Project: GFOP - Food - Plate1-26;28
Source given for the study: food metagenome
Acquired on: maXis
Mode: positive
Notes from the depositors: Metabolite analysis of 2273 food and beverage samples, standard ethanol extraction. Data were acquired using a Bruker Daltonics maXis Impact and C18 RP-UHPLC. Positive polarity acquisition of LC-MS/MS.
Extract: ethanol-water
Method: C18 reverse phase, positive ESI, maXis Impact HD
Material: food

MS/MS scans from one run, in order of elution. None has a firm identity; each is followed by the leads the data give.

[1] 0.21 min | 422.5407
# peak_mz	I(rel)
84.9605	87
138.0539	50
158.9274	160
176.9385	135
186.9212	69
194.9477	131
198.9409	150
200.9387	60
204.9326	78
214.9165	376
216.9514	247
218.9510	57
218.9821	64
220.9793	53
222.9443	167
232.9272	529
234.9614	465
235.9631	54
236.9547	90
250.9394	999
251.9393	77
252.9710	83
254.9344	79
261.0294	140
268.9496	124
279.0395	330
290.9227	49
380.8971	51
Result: Reads as inorganic or metal-containing ion.

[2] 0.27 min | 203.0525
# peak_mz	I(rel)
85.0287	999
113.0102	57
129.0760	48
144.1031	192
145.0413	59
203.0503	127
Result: Tentative composition C6H12NaO6+.
Fragment ions: m/z 203.0503 precursor | m/z 85.0287 C4H5O2+

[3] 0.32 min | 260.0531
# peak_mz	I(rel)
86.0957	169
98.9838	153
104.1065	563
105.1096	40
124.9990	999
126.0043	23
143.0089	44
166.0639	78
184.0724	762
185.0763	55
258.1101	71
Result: Tentative composition C6H15NO8P+.
Fragment ions: m/z 143.0089 C2H8O5P+ | m/z 124.9990 C2H6O4P+ | m/z 104.1065 C5H14NO+ | m/z 98.9838 H4O4P+ | m/z 86.0957 C5H12N+

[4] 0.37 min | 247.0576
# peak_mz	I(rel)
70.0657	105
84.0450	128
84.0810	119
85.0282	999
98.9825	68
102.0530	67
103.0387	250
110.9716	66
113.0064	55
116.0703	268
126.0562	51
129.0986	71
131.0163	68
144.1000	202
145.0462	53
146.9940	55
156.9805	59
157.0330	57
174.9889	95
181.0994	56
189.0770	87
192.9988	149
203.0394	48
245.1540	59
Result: By mass alone: 116.0703 C5H10NO2+, 103.0387 C4H7O3+, 85.0282 C4H5O2+, 84.0810 C5H10N+. No confident formula. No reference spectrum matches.

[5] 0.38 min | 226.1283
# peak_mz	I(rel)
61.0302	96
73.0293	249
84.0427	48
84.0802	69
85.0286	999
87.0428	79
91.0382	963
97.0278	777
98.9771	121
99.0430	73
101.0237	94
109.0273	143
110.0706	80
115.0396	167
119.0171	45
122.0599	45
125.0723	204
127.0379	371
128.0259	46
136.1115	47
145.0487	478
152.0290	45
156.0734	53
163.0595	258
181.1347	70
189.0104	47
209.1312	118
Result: Tentatively Eleutheroside C, CCOC1OC(CO)C(O)C(O)C1O or a related isomer (C8H16O6, [M+NH4]+).
Ranked candidates for C8H16O6 [M+NH4]+: Eleutheroside C, CCOC1OC(CO)C(O)C(O)C1O, p=0.60 | 5-ethoxy-2-(hydroxymethyl)oxane-3,4,5-triol, CCOC1(O)COC(CO)C(O)C1O, p=0.05 | other, p=0.35
Fragment ions: m/z 163.0595 C6H11O5+ | m/z 145.0487 C6H9O4+ | m/z 127.0379 C6H7O3+ | m/z 109.0273 C6H5O2+ | m/z 101.0237 C4H5O3+ | m/z 99.0430 C5H7O2+ | m/z 97.0278 C5H5O2+ | m/z 91.0382 C3H7O3+ | m/z 87.0428 C4H7O2+ | m/z 85.0286 C4H5O2+

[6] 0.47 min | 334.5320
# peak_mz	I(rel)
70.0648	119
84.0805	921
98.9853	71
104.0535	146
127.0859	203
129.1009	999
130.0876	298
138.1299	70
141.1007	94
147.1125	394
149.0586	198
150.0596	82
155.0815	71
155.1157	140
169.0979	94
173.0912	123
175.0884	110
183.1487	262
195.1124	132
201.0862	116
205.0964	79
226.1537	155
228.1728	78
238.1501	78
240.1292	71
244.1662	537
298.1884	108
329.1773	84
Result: By mass alone: 127.0859 C6H11N2O+, 84.0805 C5H10N+, 70.0648 C4H8N+. No confident formula. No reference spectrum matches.

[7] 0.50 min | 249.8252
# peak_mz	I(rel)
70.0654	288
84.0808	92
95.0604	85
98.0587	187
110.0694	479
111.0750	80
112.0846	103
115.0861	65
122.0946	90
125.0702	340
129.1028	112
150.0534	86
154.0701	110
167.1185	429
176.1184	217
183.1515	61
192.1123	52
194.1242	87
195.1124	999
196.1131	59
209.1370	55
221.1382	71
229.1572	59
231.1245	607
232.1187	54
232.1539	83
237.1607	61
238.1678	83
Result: No confident formula. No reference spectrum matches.

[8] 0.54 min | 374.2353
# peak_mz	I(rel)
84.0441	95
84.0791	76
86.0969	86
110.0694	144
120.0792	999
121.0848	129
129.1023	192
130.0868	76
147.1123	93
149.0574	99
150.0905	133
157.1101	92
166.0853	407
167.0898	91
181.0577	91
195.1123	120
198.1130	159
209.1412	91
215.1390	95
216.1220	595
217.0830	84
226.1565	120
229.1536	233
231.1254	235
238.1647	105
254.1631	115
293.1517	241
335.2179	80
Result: By mass alone: 150.0905 C9H12NO+, 147.1123 C6H15N2O2+, 84.0441 C4H6NO+. No confident formula. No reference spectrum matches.

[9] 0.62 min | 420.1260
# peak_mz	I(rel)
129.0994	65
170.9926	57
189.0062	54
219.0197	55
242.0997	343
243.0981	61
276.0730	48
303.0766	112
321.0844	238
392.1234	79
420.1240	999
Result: Tentative composition C15H27KNO10+. This ion alone may not settle the call.

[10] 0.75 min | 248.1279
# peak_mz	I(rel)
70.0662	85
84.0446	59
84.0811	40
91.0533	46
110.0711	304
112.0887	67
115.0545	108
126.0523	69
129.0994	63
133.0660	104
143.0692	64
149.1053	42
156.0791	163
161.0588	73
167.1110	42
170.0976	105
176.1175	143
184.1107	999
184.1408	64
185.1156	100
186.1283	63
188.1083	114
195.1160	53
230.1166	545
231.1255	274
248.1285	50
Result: Tentative composition C14H18NO3+. This ion alone may not settle the call.
Fragment ions: m/z 248.1285 precursor | m/z 231.1255 C14H17NO2+• | m/z 230.1166 C14H16NO2+ | m/z 184.1107 C13H14N+ | m/z 161.0588 C10H9O2+ | m/z 143.0692 C7H11O3+ | m/z 115.0545 C9H7+ | m/z 91.0533 C7H7+ | m/z 84.0446 C4H6NO+

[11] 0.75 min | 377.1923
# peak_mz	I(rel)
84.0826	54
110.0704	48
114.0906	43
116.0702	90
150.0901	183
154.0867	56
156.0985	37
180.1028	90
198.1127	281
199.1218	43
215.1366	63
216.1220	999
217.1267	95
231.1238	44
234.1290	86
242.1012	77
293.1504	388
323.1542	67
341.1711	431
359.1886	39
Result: Ion C16H29N2O8+, likely [M+H]+ of C16H28N2O8; structure open. A better scan would help confirm this.
Fragment ions: m/z 242.1012 C11H16NO5+ | m/z 216.1220 C10H18NO4+ | m/z 199.1218 C13H15N2+ | m/z 198.1127 C10H16NO3+ | m/z 150.0901 C9H12NO+ | m/z 116.0702 C5H10NO2+ | m/z 114.0906 C6H12NO+

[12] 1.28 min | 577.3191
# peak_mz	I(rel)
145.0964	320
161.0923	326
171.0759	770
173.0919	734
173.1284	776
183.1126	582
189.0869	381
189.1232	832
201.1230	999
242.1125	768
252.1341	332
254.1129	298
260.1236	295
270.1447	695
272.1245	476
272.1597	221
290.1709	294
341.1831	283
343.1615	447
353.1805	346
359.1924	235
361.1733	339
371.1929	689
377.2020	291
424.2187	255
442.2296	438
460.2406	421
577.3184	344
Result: [M+H]+ of C24H44N6O10; probably CC(NC(=O)C(NC(=O)C(CO)NC(=O)C(NC(=O)C(N)C(C)C)C(C)O)C(C)O)C(=O)NC(C(=O)O)C(C)C or a near isomer.
Ranked candidates for C24H44N6O10 [M+H]+: CC(NC(=O)C(NC(=O)C(CO)NC(=O)C(NC(=O)C(N)C(C)C)C(C)O)C(C)O)C(=O)NC(C(=O)O)C(C)C, p=0.71 | other, p=0.29
Fragment ions: m/z 577.3184 precursor | m/z 424.2187 C21H32N2O7+• | m/z 377.2020 C15H29N4O7+ | m/z 371.1929 C18H29NO7+• | m/z 343.1615 C16H25NO7+• | m/z 341.1831 C17H27NO6+• | m/z 290.1709 C12H24N3O5+ | m/z 272.1597 C12H22N3O4+ | m/z 272.1245 C13H20O6+• | m/z 270.1447 C12H20N3O4+ | m/z 260.1236 C10H18N3O5+ | m/z 254.1129 C11H16N3O4+ | m/z 252.1341 C12H18N3O3+ | m/z 242.1125 C10H16N3O4+ | m/z 201.1230 C9H17N2O3+ | m/z 189.1232 C8H17N2O3+ | m/z 183.1126 C9H15N2O2+ | m/z 173.1284 C8H17N2O2+ | m/z 173.0919 C7H13N2O3+ | m/z 171.0759 C7H11N2O3+ | m/z 161.0923 C6H13N2O3+ | m/z 145.0964 C6H13N2O2+

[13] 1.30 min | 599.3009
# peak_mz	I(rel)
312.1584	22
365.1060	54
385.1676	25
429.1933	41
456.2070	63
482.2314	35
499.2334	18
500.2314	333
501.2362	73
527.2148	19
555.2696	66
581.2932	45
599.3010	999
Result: Ion C24H44N6NaO10+, likely [M+Na]+ of C24H44N6O10; structure open.
Ranked candidates for C24H44N6O10 [M+Na]+: CC(NC(=O)C(NC(=O)C(CO)NC(=O)C(NC(=O)C(N)C(C)C)C(C)O)C(C)O)C(=O)NC(C(=O)O)C(C)C, p=0.13 | other, p=0.87
Fragment ions: m/z 599.3010 precursor | m/z 499.2334 C20H36N4NaO9+ | m/z 365.1060 C13H18N4NaO7+ | m/z 312.1584 C19H22NO3+

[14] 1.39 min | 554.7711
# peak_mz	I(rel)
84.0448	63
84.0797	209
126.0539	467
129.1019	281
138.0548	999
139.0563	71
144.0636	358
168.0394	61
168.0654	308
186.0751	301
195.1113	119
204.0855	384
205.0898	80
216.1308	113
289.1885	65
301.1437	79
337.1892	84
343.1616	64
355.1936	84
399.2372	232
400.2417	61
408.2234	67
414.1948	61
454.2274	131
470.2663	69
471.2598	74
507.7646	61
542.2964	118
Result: By mass alone: 168.0654 C8H10NO3+, 168.0394 C6H6N3O3+, 138.0548 C7H8NO2+. No confident formula. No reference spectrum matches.

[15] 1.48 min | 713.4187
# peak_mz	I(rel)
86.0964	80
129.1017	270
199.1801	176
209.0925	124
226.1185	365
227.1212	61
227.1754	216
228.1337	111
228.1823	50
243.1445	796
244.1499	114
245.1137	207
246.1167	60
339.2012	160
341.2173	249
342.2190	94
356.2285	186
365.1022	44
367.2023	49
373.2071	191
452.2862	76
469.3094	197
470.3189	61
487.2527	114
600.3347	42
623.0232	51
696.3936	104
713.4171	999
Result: By mass alone: 86.0964 C5H12N+. No confident formula. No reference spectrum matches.
